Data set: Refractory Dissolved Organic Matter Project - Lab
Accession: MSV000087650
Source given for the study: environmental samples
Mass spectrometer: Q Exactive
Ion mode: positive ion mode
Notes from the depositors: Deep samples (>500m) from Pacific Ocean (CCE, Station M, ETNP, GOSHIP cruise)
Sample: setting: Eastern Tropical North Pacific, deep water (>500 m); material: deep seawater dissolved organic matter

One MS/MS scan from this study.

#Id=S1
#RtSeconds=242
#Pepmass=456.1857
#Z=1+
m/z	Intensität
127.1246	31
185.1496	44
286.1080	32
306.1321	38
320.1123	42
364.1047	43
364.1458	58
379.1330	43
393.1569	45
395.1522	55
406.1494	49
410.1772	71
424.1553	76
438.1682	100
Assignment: No confident formula. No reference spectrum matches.
